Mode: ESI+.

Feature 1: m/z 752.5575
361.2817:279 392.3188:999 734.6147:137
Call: Ion formula probably C43H79NO7P+. (p = 0.81). Elutes at 2954 s.

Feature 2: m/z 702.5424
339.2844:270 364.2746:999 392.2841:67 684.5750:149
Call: Ion C39H77NO7P+, likely [M+H]+ of C39H76NO7P; structure open. Class: Glycerophospholipids. (p = 0.86). Elutes at 3053 s.

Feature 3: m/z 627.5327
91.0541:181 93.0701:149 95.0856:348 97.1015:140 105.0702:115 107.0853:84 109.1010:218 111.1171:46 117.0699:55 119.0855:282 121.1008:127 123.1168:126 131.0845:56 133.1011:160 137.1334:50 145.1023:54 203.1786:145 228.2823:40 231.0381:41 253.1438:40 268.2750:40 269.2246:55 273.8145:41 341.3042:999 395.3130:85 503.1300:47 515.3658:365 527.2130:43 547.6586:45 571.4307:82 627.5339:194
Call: Ion formula probably C41H71O4+. (p = 0.74). Elutes at 3080 s.
Peak assignments: m/z 91.0541 C7H7+; m/z 93.0701 C7H9+; m/z 95.0856 C7H11+; m/z 97.1015 C7H13+; m/z 105.0702 C8H9+; m/z 107.0853 C8H11+; m/z 109.1010 C8H13+; m/z 111.1171 C8H15+; m/z 117.0699 C9H9+; m/z 119.0855 C9H11+; m/z 121.1008 C9H13+; m/z 123.1168 C9H15+; m/z 131.0845 C10H11+; m/z 133.1011 C10H13+; m/z 203.1786 C15H23+; m/z 253.1438 C14H21O4+; m/z 341.3042 C21H41O3+; m/z 627.5339 C41H71O4+ precursor

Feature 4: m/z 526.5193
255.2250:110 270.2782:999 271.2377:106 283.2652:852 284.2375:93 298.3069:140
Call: Composition C33H68NO3+; not identified further. A better scan would help confirm this. Elutes at 3158 s.

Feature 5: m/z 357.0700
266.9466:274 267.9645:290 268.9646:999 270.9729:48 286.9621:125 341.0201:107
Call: Reads as inorganic or metal-containing ion. (p = 0.65). Elutes at 3165 s.

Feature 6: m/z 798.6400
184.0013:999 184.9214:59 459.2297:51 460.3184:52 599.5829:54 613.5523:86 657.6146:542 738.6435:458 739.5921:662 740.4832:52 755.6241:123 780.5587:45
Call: Ion formula probably C46H89NO7P+. A better scan would help confirm this. (p = 0.68). Elutes at 3297 s.
Peak assignments: m/z 184.0013 C3H7NO6P+; m/z 460.3184 C24H47NO5P+; m/z 613.5523 C41H73O3+; m/z 657.6146 C44H81O3+

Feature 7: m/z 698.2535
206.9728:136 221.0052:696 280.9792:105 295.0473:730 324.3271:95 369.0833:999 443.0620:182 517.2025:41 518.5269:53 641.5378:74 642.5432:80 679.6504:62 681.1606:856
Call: Reads as siloxane background ion. A better scan would help confirm this. (p = 0.93). Elutes at 3376 s.

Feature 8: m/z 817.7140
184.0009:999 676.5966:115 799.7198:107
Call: Ion formula probably C47H98N2O6P+. (p = 0.64). Elutes at 3579 s.
Peak assignments: m/z 184.0009 C3H7NO6P+; m/z 676.5966 C39H83NO5P+

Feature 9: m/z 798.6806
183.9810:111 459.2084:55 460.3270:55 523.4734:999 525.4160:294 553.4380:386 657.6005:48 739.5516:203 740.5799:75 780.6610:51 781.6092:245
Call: Ion C47H92NO8+, likely [M+NH4]+ of C47H88O8; structure open. (p = 0.71). Elutes at 3582 s.
Candidates for C47H88O8 [M+NH4]+, with the chance of each: CCCCCCC(CCCCCCCCCCCCC(=O)OCCCOC(=O)CCCCCCCCC(CCCCCC)OC(=O)CCC)OC(=O)CCC 5%; CCCCCCCCCC(CCCCCCCC(=O)OCCCOC(=O)CCCCCCCCC(CCCCCCCC)OC(=O)CCC)OC(=O)CCC 4%; CCCCCCC(CCCCCCCCC(=O)OCCCOC(=O)CCCCCCCCC(CCCCCC)OC(=O)CCCCC)OC(=O)CCCCC 3%; CCCCCCCCCCOC(=O)CCCCCC(=O)OCC(C)COC(=O)CCCCCCCC(=O)OC(CCCCCCCC)CCCCCCCC 3%; none of these 85%
Peak assignments: m/z 460.3270 C24H46NO7+; m/z 523.4734 C33H63O4+; m/z 525.4160 C31H57O6+; m/z 657.6005 C40H81O6+

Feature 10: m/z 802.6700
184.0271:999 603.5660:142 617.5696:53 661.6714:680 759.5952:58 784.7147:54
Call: Ion formula probably C46H93NO7P+. A better scan would help confirm this. Elutes at 3730 s.

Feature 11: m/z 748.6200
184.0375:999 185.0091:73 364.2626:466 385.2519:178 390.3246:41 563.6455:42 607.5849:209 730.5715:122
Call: Probably PC O-34:0, C42H86NO7P, as [M+H]+. (p = 0.87). Elutes at 3745 s.
Peak assignments: m/z 184.0375 C4H11NO5P+; m/z 563.6455 C40H83+

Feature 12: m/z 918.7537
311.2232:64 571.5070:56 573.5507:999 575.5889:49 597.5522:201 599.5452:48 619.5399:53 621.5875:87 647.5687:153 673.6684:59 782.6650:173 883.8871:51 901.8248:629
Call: Ion formula probably C59H100NO6+. Elutes at 3846 s.

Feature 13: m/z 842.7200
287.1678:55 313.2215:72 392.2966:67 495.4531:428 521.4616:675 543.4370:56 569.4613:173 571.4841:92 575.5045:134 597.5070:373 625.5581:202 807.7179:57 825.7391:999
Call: Composition C53H96NO6+; not identified further. Elutes at 3852 s.

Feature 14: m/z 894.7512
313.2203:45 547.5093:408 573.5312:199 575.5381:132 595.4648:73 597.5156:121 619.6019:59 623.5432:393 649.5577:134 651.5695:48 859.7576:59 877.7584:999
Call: Ion formula probably C57H100NO6+. Elutes at 3867 s.

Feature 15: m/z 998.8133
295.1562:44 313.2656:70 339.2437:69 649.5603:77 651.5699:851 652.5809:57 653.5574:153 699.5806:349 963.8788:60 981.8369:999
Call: Ion formula probably C65H108NO6+. Class: Glycerolipids. (p = 0.80). Elutes at 3947 s.
Peak assignments: m/z 651.5699 C44H75O3+; m/z 652.5809 C47H74N+; m/z 699.5806 C44H77NO5+•

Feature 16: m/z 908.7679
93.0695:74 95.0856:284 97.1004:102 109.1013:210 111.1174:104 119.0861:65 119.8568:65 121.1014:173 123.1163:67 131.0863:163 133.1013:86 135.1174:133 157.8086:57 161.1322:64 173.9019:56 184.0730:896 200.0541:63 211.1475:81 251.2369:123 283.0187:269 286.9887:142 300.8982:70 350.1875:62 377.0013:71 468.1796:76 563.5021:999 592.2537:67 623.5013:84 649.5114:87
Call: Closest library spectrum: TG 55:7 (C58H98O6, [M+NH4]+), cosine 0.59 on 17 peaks; too weak to name it. Low-mass fragments fit 161.1322 C12H17+, 135.1174 C10H15+, 133.1013 C10H13+, 123.1163 C9H15+, 121.1014 C9H13+, 119.0861 C9H11+, 111.1174 C8H15+, 109.1013 C8H13+, 97.1004 C7H13+, 95.0856 C7H11+, 93.0695 C7H9+. Elutes at 3960 s.

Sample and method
Source: Homo sapiens
Instrument: LTQ Orbitrap Velos
Preparation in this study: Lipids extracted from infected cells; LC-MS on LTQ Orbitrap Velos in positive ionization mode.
Treatment: icSARS-CoV delta ORF6 mutant infection
Method: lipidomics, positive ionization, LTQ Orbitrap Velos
Material: cells
Dose: MOI 5
Strain: 2B4
Time: 12 h post-infection
Study: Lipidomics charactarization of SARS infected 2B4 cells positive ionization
Keywords: proteomics
